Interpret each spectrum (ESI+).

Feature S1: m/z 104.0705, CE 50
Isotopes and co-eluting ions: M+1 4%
strong (>30%): 61.011 56.049 [C3H6N+ (CH4O2 lost)]
medium (5-30%): 104.071 [C4H10NO2+ precursor] 87.100 87.045 [C4H7O2+ (NH3 lost)] 74.060 [C3H8NO+ (CH2O lost)] 58.065 [C3H8N+ (CH2O2 lost)] 57.033 [C3H5O+ (CH5NO lost)]
weak (<5%): 87.094
Annotation: Likely formula C4H9NO2 ([M+H]+, ion C4H10NO2+). Confidence 0.86. Observed at 13.8 min.
Candidates for C4H9NO2 [M+H]+, with the chance of each: (3-aminooxetan-3-yl)methanol, NC1(CO)COC1: 0.11 | none of these: 0.89

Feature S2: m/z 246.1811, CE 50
strong (>30%): 175.119 84.081 [C5H10N+ (C6H14N2O3 lost)] 72.081 [C4H10N+ (C7H14N2O3 lost)] 70.065 [C4H8N+ (C7H16N2O3 lost)]
medium (5-30%): 229.129 158.092 [C6H12N3O2+ (C5H12O lost)] 147.113 [C6H15N2O2+ (C5H9NO lost)] 130.097 [C5H12N3O+ (C6H12O2 lost)] 130.086 [C6H12NO2+ (C5H12N2O lost)] 129.102 [C6H13N2O+ (C5H11NO2 lost)] 116.070 [C5H10NO2+ (C6H14N2O lost)] 115.087 [C5H11N2O+ (C6H13NO2 lost)] 114.066 [C4H8N3O+ (C7H16O2 lost)] 112.087 [C5H10N3+ (C6H14O3 lost)] 60.056
weak (<5%): 211.120 202.925 187.107 86.096 [C5H12N+ (C6H12N2O3 lost)] 55.054
Annotation: Likely formula C11H23N3O3 ([M+H]+, ion C11H24N3O3+). Class: Carboxylic acids and derivatives. Confidence 0.85. The spectrum may be mixed. Observed at 13.8 min.

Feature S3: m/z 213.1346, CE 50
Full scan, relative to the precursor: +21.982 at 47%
strong (>30%): 110.071 [C5H8N3+ (C4H9NO2 lost)] 70.065 [C4H8N+ (C5H9N3O2 lost)]
medium (5-30%): 156.077 [C6H10N3O2+ (C3H7N lost)] 147.124 [C5H15N4O+ (C4H2O lost)] 139.123 [C8H15N2+ (CH2N2O2 lost)] 112.087 [C5H10N3+ (C4H7NO2 lost)] 86.096 [C5H12N+ (C4H5N3O2 lost)] 83.060 [C4H7N2+ (C5H10N2O2 lost)] 72.081 [C4H10N+ (C5H7N3O2 lost)] 60.056 58.065 [C3H8N+ (C6H9N3O2 lost)]
Annotation: Likely formula C9H16N4O2 ([M+H]+, ion C9H17N4O2+). Class: Carboxylic acids and derivatives. Confidence 0.72. Observed at 13.8 min.

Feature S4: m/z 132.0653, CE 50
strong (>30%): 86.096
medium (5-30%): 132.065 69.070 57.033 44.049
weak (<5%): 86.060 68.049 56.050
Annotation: The ion is C5H10NO3+. Some main peaks are unassigned, so the spectrum may be mixed. The spectrum may be mixed. Observed at 13.8 min.

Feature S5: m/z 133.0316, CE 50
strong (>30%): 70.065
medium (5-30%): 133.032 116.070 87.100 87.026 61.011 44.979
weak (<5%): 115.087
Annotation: Formula: undetermined. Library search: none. The spectrum may be mixed. Observed at 13.8 min.

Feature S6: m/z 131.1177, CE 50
strong (>30%): 86.096 [C5H12N+ (CH3NO lost)] 85.084
medium (5-30%): 131.118 [C6H15N2O+ precursor] 114.092 [C6H12NO+ (NH3 lost)] 103.054 84.081 [C5H10N+ (CH5NO lost)] 72.081 [C4H10N+ (C2H5NO lost)] 69.070 [C5H9+ (CH6N2O lost)] 58.029 [C2H4NO+ (C4H11N lost)] 46.029 [CH4NO+ (C5H11N lost)]
Annotation: The ion is C6H15N2O+. Class: Carboxylic acids and derivatives. Confidence 1.00. Observed at 13.8 min.

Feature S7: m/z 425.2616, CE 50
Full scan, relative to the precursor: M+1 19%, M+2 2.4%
strong (>30%): 288.203 [C12H26N5O3+ (C6H7N3O lost)] 156.077 [C6H10N3O2+] 110.071 [C5H8N3+] 70.065 [C4H8N+]
medium (5-30%): 425.261 [C18H33N8O4+ precursor] 408.236 [C18H30N7O4+ (NH3 lost)] 271.178 225.170 [C11H21N4O+] 175.119 [C6H15N4O2+] 157.108 [C6H13N4O+] 112.087 [C5H10N3+] 95.060 [C5H7N2+] 60.056
weak (<5%): 270.193 [C12H24N5O2+ (C6H9N3O2 lost)] 262.151 242.197 [C11H24N5O+ (C7H9N3O3 lost)] 183.149 140.082 [C6H10N3O+] 138.128 [C9H16N+] 115.087 98.060 86.096
Annotation: Tentatively CC(C)CC(NC(=O)C(N)CCCN=C(N)N)C(=O)NC(Cc1cnc[nH]1)C(=O)O or a related isomer (C18H32N8O4, [M+H]+). Confidence 0.52. Observed at 13.8 min.
Candidates for C18H32N8O4 [M+H]+, with the chance of each: CC(C)CC(NC(=O)C(N)CCCN=C(N)N)C(=O)NC(Cc1cnc[nH]1)C(=O)O: 0.13 | CCC(C)C(NC(=O)C(N)CCCN=C(N)N)C(=O)NC(Cc1cnc[nH]1)C(=O)O: 0.06 | none of these: 0.81

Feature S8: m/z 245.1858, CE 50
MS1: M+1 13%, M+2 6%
strong (>30%): 86.096 [C5H12N+ (C7H13NO3 lost)]
medium (5-30%): 84.081 [C5H10N+ (C7H15NO3 lost)] 70.065 [C4H8N+ (C8H17NO3 lost)] 69.070 [C5H9+ (C7H16N2O3 lost)]
Annotation: Tentatively H-Leu-Ile-OH, CCC(C)C(NC(=O)C(N)CC(C)C)C(=O)O or a related isomer (C12H24N2O3, [M+H]+). Class: Carboxylic acids and derivatives. Confidence 0.57. Observed at 13.8 min.

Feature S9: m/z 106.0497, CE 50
strong (>30%): 60.044 [C2H6NO+ (CH2O2 lost)]
medium (5-30%): 106.051 [C3H8NO3+ precursor] 63.006 42.034 [C2H4N+ (CH2O2 + H2O lost)]
Annotation: Tentatively SERINE, NC(CO)C(=O)O (C3H7NO3, [M+H]+). Class: Carboxylic acids and derivatives. Confidence 0.51. Observed at 13.8 min.
Candidates for C3H7NO3 [M+H]+, with the chance of each: SERINE, NC(CO)C(=O)O: 0.51 | none of these: 0.49

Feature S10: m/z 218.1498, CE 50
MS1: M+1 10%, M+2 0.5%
strong (>30%): 131.090 130.106 85.084 84.081 [C5H10N+ (C4H10N2O3 lost)]
medium (5-30%): 190.854 148.117 147.113 [C6H15N2O2+ (C3H5NO lost)] 132.103 [C6H14NO2+ (C3H6N2O lost)] 130.087 [C6H12NO2+ (C3H8N2O lost)] 129.102 [C6H13N2O+ (C3H7NO2 lost)] 86.097 [C5H12N+ (C4H8N2O3 lost)] 74.060 [C3H8NO+ (C6H12N2O2 lost)] 72.081 [C4H10N+ (C5H10N2O3 lost)] 60.044 [C2H6NO+ (C7H14N2O2 lost)] 56.050 [C3H6N+ (C6H14N2O3 lost)]
weak (<5%): 134.948 115.090 104.875
Annotation: The ion is C9H20N3O3+. Confidence 0.95. Observed at 13.8 min.

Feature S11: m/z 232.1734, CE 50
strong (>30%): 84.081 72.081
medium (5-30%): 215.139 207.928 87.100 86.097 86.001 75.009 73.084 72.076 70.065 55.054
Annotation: Tentatively ValylIsoleucine, CCC(C)C(NC(=O)C(N)C(C)C)C(=O)O or a related isomer (C11H22N2O3, [M+H]+). What was isolated is the M+1 isotope of that ion. Confidence 0.53. Observed at 13.8 min.

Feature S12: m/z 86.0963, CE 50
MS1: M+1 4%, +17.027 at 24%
strong (>30%): 86.096 [C5H12N+ precursor]
medium (5-30%): 69.070 [C5H9+ (NH3 lost)]
weak (<5%): 44.049 [C2H6N+ (C3H6 lost)] 43.054 [C3H7+ (C2H5N lost)] 41.038 [C3H5+ (C2H7N lost)]
Annotation: Likely formula C5H11N ([M+H]+, ion C5H12N+). Confidence 0.74. Observed at 13.8 min.
Candidates for C5H11N [M+H]+, with the chance of each: pentan-2-imine, CCCC(C)=N: 0.14 | 2-methylbutan-1-imine, CCC(C)C=N: 0.03 | none of these: 0.83

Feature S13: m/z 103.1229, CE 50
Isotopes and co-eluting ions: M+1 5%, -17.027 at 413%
strong (>30%): 86.096 [C5H12N+ (NH3 lost)]
medium (5-30%): 69.070
Annotation: [M+H]+ of C5H14N2, probably Cadaverine, NCCCCCN. Class: Organonitrogen compounds. Confidence 0.86. Observed at 13.8 min.
Candidates for C5H14N2 [M+H]+, with the chance of each: Cadaverine, NCCCCCN: 0.86 | none of these: 0.14

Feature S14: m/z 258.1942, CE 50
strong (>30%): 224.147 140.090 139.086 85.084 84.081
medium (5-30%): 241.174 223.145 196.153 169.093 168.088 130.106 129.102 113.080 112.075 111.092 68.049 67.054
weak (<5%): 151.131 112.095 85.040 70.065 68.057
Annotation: By mass alone: 129.102 C6H13N2O+, 111.092 C6H11N2+, 84.081 C5H10N+, 68.049 C4H6N+, 67.054 C5H7+. Often a marker: 84.081 (lysine or pipecolate immonium); isomers are possible. Formula: undetermined. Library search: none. The spectrum may be mixed. Observed at 13.8 min.

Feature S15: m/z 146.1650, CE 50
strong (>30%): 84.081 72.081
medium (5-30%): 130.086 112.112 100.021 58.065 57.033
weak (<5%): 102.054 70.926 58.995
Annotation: [M+H]+ of C7H19N3, probably spermidine, NCCCCNCCCN. Some main peaks are unassigned, so the spectrum may be mixed. Observed at 13.8 min.

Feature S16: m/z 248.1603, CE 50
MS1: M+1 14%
strong (>30%): 84.081 [C5H10N+ (C5H12N2O4 lost)]
medium (5-30%): 147.113 [C6H15N2O2+ (C4H7NO2 lost)] 130.086 [C6H12NO2+ (C4H10N2O2 lost)] 129.102 [C6H13N2O+ (C4H9NO3 lost)] 74.060 [C3H8NO+ (C7H14N2O3 lost)] 56.049 [C3H6N+ (C7H16N2O4 lost)]
Annotation: Likely Thr-Lys, CC(O)C(N)C(=O)NC(CCCCN)C(=O)O or a close isomer (C10H21N3O4, [M+H]+). Class: Carboxylic acids and derivatives. Confidence 0.73. Observed at 13.8 min.
Candidates for C10H21N3O4 [M+H]+, with the chance of each: Thr-Lys, CC(O)C(N)C(=O)NC(CCCCN)C(=O)O: 0.73 | none of these: 0.27

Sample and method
Source: Escherichia coli
MS platform: Thermo Orbitrap Exploris 240
Time: 2 h
Strain: clinical isolate
Material: culture supernatant
Dose: 4x MIC
Title: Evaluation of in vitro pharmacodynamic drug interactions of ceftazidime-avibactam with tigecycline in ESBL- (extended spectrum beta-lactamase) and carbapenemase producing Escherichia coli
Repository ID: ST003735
